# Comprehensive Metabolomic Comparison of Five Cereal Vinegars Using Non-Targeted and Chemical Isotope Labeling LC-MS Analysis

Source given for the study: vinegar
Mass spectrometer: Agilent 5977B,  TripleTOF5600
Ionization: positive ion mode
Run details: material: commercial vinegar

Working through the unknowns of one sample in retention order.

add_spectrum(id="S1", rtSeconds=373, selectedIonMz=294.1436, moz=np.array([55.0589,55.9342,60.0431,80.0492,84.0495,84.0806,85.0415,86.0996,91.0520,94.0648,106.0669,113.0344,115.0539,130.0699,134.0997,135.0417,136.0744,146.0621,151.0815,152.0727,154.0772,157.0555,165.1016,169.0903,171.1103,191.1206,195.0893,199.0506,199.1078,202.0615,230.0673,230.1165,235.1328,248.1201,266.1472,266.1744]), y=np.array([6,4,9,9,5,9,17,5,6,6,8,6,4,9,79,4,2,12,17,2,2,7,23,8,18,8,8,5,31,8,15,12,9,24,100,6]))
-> Mass differences fit C5H7NO3 to 165.1016. Fragments with one fitting formula: 113.0344 C4H5N2O2+, 94.0648 C6H8N+, 84.0806 C5H10N+, 80.0492 C5H6N+.

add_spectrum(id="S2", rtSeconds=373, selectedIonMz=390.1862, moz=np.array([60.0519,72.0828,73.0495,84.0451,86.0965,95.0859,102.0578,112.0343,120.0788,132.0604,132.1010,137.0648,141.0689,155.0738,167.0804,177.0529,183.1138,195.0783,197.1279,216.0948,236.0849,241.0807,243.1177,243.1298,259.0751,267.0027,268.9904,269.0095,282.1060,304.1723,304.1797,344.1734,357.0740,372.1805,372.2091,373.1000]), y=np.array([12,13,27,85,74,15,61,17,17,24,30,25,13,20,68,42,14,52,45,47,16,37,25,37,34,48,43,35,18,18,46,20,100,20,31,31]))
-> Ion formula probably C16H28N3O8+.

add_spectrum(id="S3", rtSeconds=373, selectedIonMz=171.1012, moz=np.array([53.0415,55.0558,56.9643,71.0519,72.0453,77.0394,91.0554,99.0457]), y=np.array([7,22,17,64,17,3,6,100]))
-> Ion formula probably C9H15O3+. This spectrum alone may not be enough to confirm it. Some main peaks are unassigned, so the spectrum may be mixed.

add_spectrum(id="S4", rtSeconds=373, selectedIonMz=210.1484, moz=np.array([69.0328,70.0665,70.9599,71.0894,77.0413,78.0364,86.0636,93.0609,94.0700,98.0589,115.9510,120.0804,122.0613,136.0794,136.1114,150.0926,164.0677,192.1364,210.1485]), y=np.array([4,3,2,5,8,4,5,5,9,5,2,7,100,18,6,5,5,64,9]), ion=["C4H5O+","","","","","","","","","","","C8H10N+","C7H8NO+","","C9H14N+","C9H12NO+","","","C12H20NO2+ precursor"])
-> Ion formula probably C12H20NO2+.

add_spectrum(id="S5", rtSeconds=374, selectedIonMz=350.1718, moz=np.array([60.0464,70.0671,86.0989,98.0634,103.0545,104.0576,105.0642,116.0727,120.0845,144.0777,144.0886,150.0580,162.0900,163.0831,166.0721,173.0486,173.1277,182.1002,185.0957,207.1111,207.1242,233.1224,263.1387]), y=np.array([23,86,59,4,4,9,35,73,92,38,38,10,43,16,16,22,86,17,11,100,30,19,72]), ion=["","","","","C8H7+","","","","","C5H10N3O2+","","","","","C5H12NO5+","C10H7NO2+•","C8H17N2O2+","","C13H13O+","","C9H19O5+","","C14H19N2O3+"])
-> Ion formula probably C17H24N3O5+.
Possible structures for C17H23N3O5 [M+H]+ (probability): Ser-Phe-Pro, NC(CO)C(=O)NC(Cc1ccccc1)C(=O)N1CCCC1C(=O)O: 38%; Phe-Ser-Pro, NC(Cc1ccccc1)C(=O)NC(CO)C(=O)N1CCCC1C(=O)O: 13%; Ala-Tyr-Pro, CC(N)C(=O)NC(Cc1ccc(O)cc1)C(=O)N1CCCC1C(=O)O: 3%; other: 46%

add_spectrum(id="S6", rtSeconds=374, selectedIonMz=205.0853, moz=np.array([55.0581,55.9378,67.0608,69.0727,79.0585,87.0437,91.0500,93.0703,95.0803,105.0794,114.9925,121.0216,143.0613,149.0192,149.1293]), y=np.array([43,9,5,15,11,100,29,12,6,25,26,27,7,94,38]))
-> Ion formula probably C12H13O3+. This scan alone may not settle the call. Some main peaks are unassigned, so the spectrum may be mixed.

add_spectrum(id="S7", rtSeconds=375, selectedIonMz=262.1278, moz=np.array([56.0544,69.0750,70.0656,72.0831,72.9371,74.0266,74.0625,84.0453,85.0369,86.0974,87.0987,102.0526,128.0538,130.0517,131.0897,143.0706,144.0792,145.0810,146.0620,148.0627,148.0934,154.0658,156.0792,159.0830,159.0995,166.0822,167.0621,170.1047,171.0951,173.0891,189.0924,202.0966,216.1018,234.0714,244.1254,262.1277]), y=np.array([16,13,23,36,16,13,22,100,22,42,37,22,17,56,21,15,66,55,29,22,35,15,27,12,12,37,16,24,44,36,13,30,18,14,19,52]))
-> Mass differences fit C6H8O6 to 86.0974. Fragments with one fitting formula: 86.0974 C5H12N+, 84.0453 C4H6NO+, 70.0656 C4H8N+. Often a marker: 86.0974 (leucine or isoleucine immonium), 84.0453 (glutamate or glutamine fragment), 70.0656 (proline immonium); isomers are possible.

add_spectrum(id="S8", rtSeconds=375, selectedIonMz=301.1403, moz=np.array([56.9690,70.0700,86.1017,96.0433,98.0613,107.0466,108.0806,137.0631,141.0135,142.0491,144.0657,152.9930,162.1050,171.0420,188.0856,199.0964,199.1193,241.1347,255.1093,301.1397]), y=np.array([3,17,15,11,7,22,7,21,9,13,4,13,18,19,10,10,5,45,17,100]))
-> Mass differences fit C8H13NO5 to 98.0613. Fragments with one fitting formula: 144.0657 C6H10NO3+, 108.0806 C7H10N+, 98.0613 C5H8NO+.

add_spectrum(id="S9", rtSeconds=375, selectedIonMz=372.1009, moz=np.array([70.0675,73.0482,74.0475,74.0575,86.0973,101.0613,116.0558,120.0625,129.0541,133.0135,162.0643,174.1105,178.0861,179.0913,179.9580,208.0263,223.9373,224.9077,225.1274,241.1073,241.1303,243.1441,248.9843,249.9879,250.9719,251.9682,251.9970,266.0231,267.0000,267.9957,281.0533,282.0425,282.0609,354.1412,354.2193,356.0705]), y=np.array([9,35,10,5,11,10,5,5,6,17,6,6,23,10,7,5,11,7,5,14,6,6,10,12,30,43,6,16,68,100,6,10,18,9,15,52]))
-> Fragments with one fitting formula: 86.0973 C5H12N+. Candidate ion formulas, none certain: C18H18N3O4S+ (59% of fragment height).

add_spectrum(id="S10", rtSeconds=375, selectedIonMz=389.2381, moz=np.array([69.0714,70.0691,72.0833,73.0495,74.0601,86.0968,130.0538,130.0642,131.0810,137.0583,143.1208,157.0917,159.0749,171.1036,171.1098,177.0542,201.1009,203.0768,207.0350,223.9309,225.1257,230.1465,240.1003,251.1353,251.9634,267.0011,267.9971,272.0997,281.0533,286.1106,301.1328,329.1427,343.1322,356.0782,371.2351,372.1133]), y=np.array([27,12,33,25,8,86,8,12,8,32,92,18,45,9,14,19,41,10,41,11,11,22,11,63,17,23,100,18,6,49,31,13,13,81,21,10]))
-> Fragments with one fitting formula: 131.0810 C5H11N2O2+, 86.0968 C5H12N+, 74.0601 C3H8NO+. Often a marker: 86.0968 (leucine or isoleucine immonium); isomers are possible.

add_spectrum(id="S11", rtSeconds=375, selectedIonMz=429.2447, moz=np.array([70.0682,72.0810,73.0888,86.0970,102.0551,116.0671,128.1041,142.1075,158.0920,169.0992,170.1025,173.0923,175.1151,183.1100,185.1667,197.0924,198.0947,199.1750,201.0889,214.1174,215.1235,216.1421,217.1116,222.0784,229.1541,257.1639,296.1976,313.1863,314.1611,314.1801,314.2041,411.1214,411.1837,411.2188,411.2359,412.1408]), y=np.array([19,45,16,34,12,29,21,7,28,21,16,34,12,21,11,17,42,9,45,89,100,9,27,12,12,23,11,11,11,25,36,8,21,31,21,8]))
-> The ion at 215.1235 would be the monomer if this is a proton-bound dimer. Mass differences fit H2O to 411.2359. Fragments with one fitting formula: 102.0551 C4H8NO2+, 86.0970 C5H12N+, 72.0810 C4H10N+. Often a marker: 86.0970 (leucine or isoleucine immonium); isomers are possible.

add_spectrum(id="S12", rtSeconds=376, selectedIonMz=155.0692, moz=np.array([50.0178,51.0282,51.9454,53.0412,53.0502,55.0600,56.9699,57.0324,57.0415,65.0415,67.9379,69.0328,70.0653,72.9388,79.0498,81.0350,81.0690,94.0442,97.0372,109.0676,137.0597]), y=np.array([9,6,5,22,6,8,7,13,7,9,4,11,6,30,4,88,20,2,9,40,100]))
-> Mass differences fit H2O to 137.0597, C2H2O3 to 81.0690.

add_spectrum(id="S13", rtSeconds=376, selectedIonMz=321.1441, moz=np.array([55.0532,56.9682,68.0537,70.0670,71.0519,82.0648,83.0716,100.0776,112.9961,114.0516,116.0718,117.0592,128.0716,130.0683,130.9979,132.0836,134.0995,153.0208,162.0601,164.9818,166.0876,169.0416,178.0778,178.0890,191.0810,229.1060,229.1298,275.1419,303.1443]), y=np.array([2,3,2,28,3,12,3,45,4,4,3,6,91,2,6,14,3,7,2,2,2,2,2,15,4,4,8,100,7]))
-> Fragments with one fitting formula: 128.0716 C6H10NO2+, 82.0648 C5H8N+.

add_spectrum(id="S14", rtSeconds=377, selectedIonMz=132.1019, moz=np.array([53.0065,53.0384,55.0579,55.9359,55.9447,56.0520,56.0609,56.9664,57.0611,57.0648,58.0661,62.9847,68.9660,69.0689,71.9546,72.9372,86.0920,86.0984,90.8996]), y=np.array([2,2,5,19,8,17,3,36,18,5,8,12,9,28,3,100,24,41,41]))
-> Composition C6H14NO2+; not identified further. Some main peaks are unassigned, so the spectrum may be mixed.

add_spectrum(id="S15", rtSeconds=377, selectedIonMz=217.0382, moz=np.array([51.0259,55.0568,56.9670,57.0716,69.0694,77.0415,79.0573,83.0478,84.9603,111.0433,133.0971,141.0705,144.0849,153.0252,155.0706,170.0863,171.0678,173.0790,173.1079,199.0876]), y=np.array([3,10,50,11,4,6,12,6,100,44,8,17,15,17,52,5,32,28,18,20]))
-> No confident match or formula.
